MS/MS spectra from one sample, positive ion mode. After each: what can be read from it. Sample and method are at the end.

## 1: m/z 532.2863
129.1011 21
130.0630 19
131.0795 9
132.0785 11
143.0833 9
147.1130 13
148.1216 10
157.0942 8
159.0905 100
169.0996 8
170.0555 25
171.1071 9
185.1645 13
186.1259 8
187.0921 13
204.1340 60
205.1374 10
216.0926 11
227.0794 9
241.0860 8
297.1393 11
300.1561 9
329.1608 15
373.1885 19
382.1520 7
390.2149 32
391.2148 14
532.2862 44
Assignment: Tentative composition C25H38N7O6+. Confidence 0.56. RT = 0.7 min.
Candidates for C25H37N7O6 [M+H]+, with the chance of each: CC(N)C(=O)NC(C)C(=O)NC(Cc1c[nH]c2ccccc12)C(=O)NCC(=O)NC(CCCCN)C(=O)O, p=15% | other, p=85%

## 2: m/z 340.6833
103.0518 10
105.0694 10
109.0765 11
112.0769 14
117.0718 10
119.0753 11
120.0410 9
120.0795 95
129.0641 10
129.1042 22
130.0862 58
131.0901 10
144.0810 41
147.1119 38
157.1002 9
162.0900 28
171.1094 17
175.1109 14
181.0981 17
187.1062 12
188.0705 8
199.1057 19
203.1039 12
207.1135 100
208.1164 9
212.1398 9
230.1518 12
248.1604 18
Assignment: Small ions: 130.0862 C6H12NO2+, 109.0765 C6H9N2+, 105.0694 C8H9+. Formula: undetermined. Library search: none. RT = 1.0 min

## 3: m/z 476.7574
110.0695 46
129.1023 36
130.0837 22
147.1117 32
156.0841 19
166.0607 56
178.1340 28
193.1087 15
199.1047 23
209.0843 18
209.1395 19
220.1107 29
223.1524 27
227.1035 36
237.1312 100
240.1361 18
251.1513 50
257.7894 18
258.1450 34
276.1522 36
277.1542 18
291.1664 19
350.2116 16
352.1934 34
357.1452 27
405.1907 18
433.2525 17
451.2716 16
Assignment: Small ions: 147.1117 C6H15N2O2+, 129.1023 C6H13N2O+. Formula: undetermined. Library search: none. RT = 1.4 min

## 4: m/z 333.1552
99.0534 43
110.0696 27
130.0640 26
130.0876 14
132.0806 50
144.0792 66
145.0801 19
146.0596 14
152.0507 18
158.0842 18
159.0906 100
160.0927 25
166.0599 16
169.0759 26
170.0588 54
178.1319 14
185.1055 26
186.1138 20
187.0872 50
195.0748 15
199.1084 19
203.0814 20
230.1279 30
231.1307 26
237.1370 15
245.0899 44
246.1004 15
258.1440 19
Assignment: Main product ions: 187.0872 C11H11N2O+, 170.0588 C11H8NO+, 159.0906 C10H11N2+, 132.0806 C9H10N+. Likely CC(N)C(=O)NC(Cc1c[nH]c2ccccc12)C(=O)NCC(=O)O or a close isomer (C16H20N4O4, [M+H]+). Confidence 0.74. RT = 1.4 min.
Candidates for C16H20N4O4 [M+H]+, with the chance of each: CC(N)C(=O)NC(Cc1c[nH]c2ccccc12)C(=O)NCC(=O)O, p=74% | other, p=26%

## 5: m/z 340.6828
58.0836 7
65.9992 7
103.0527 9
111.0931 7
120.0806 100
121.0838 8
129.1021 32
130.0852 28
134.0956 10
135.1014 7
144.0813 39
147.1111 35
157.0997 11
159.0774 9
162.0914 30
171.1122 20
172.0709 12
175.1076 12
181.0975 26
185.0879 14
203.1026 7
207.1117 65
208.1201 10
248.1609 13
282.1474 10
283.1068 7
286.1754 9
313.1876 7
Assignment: Small ions: 135.1014 C6H15O3+, 134.0956 C9H12N+, 120.0806 C8H10N+. Formula: undetermined. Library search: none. RT = 1.5 min

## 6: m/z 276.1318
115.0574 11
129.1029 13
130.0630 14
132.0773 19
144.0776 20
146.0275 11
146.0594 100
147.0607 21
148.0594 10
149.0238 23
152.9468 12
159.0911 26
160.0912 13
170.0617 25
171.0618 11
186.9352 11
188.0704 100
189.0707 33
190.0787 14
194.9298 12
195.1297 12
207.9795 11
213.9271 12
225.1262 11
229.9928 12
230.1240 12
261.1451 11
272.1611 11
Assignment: Small ions: 159.0911 C10H11N2+. Formula: undetermined. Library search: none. RT = 1.8 min

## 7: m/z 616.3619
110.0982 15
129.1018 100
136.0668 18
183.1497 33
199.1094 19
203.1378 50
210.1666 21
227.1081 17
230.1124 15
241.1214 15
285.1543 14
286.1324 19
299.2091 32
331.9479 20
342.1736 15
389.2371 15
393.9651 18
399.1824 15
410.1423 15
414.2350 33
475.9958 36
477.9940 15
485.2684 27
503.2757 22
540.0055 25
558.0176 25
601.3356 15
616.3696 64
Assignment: Formula: undetermined. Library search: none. RT = 2.2 min

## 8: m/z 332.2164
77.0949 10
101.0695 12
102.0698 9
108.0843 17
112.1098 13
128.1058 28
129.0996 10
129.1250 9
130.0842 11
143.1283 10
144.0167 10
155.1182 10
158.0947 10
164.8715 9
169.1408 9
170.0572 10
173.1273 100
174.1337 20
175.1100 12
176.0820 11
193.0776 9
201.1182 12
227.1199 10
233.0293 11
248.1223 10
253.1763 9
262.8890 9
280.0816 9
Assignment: Tentative composition C15H30N3O5+. This spectrum alone may not be enough to confirm it. Confidence 0.59. RT = 2.5 min

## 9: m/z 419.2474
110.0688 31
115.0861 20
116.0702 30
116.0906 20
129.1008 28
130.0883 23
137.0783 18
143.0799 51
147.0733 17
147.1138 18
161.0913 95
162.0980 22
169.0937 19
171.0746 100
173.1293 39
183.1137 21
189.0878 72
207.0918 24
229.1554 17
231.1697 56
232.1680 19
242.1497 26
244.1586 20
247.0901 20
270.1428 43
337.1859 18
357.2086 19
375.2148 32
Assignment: Composition C18H35N4O7+; not identified further. A better scan would help confirm this. Confidence 0.94. RT = 2.6 min

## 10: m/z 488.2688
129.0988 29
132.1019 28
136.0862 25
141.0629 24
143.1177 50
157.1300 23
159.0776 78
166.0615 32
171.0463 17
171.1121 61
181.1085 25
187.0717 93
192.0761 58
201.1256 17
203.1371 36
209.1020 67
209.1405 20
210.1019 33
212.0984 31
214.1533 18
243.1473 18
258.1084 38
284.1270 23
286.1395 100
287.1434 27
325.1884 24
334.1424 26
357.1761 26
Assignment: Likely formula C21H37N5O8 ([M+H]+, ion C21H38N5O8+). A better scan would help confirm this. Confidence 0.91. RT = 2.7 min

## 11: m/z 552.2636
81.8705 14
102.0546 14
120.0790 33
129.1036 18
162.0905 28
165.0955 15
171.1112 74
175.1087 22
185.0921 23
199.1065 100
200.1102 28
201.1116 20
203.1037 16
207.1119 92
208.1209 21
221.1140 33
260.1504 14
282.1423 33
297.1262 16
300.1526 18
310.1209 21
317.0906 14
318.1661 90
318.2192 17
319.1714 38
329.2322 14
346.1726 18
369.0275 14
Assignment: Likely formula C25H37N5O9 ([M+H]+, ion C25H38N5O9+). A better scan would help confirm this. Confidence 0.81. RT = 2.7 min.
Candidates for C25H37N5O9 [M+H]+, with the chance of each: CC(O)C(NC(=O)C(NC(=O)C1CCCN1C(=O)C(Cc1ccccc1)NC(=O)C(N)CO)C(C)O)C(=O)O (in silico), p=15% | other, p=85%

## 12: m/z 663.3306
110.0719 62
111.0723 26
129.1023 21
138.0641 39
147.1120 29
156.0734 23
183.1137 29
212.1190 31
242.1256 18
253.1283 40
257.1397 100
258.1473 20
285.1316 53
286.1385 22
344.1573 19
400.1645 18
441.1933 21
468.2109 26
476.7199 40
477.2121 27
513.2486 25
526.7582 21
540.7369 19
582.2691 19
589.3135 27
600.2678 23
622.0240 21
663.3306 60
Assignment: Small ions: 147.1120 C6H15N2O2+, 129.1023 C6H13N2O+. Formula: undetermined. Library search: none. RT = 2.8 min

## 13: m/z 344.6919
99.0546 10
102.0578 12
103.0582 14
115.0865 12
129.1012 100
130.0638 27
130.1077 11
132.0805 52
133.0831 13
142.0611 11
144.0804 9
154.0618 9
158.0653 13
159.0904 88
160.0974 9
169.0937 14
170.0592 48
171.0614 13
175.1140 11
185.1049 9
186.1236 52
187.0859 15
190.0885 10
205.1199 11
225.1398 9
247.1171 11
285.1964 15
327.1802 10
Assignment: Small ions: 132.0805 C9H10N+, 115.0865 C5H11N2O+, 99.0546 C4H7N2O+. Formula: undetermined. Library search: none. RT = 2.9 min

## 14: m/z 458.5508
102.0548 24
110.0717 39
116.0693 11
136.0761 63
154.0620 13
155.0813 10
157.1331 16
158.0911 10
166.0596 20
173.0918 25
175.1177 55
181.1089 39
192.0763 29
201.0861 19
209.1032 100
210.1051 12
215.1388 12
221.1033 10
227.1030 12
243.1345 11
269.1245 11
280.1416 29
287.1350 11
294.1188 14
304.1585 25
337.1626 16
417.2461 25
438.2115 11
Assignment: Small ions: 136.0761 C8H10NO+, 116.0693 C5H10NO2+, 102.0548 C4H8NO2+. Formula: undetermined. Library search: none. RT = 2.9 min

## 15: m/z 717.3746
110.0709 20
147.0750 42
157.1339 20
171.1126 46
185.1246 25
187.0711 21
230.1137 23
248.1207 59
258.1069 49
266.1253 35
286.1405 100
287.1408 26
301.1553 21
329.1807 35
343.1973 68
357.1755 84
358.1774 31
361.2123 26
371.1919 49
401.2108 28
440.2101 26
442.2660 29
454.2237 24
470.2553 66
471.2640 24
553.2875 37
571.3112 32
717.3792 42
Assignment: Small ions: 157.1339 C8H17N2O+, 147.0750 C5H11N2O3+. Formula: undetermined. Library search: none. RT = 3.0 min

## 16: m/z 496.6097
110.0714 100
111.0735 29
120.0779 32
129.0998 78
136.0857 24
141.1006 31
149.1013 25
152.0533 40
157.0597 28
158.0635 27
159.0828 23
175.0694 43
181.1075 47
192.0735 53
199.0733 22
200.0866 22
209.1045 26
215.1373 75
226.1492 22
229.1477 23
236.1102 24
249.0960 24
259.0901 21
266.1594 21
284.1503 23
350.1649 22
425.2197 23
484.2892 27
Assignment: Small ions: 157.0597 C6H9N2O3+, 136.0857 C7H10N3+. Formula: undetermined. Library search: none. RT = 3.0 min

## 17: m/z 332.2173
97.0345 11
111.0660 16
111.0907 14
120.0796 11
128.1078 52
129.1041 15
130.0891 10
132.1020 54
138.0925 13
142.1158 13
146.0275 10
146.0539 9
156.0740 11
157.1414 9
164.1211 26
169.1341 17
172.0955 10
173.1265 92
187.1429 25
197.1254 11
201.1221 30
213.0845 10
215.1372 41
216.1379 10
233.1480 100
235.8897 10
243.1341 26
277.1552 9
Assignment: Fragment formulas: 233.1480 C10H21N2O4+, 215.1372 C10H19N2O3+, 132.1020 C6H14NO2+. Tentative composition C15H30N3O5+. Confidence 0.56. RT = 3.0 min.
Candidates for C15H29N3O5 [M+H]+, with the chance of each: Thr-Val-Leu, CC(C)CC(NC(=O)C(NC(=O)C(N)C(C)O)C(C)C)C(=O)O, p=16% | Ser-Leu-Leu, CC(C)CC(NC(=O)C(CC(C)C)NC(=O)C(N)CO)C(=O)O, p=8% | Val-Thr-Leu, CC(C)CC(NC(=O)C(NC(=O)C(N)C(C)C)C(C)O)C(=O)O, p=5% | Ser-Ile-Ile, CCC(C)C(NC(=O)C(NC(=O)C(N)CO)C(C)CC)C(=O)O, p=5% | other, p=66%

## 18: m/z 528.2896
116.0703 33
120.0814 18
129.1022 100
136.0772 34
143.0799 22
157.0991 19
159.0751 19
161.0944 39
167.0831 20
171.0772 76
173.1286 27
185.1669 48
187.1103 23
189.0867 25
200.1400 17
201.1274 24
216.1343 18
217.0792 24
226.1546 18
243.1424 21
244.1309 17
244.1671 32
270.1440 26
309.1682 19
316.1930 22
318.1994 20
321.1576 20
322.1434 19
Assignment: Small ions: 159.0751 C6H11N2O3+, 129.1022 C6H13N2O+, 116.0703 C5H10NO2+. Formula: undetermined. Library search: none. RT = 3.0 min

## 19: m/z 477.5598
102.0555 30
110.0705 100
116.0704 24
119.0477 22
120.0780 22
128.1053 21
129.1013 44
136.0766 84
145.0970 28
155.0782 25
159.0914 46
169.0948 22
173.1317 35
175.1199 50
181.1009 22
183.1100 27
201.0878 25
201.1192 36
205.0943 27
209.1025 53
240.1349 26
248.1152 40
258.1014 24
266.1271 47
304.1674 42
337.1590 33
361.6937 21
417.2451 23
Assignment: Small ions: 173.1317 C13H17+, 159.0914 C10H11N2+, 110.0705 C5H8N3+. Formula: undetermined. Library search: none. RT = 3.0 min

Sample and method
Source: Homo sapiens
Instrument: maXis
Preparation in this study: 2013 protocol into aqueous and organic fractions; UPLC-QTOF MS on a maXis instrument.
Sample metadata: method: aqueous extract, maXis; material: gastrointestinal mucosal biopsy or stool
Study: Human dataset
MassIVE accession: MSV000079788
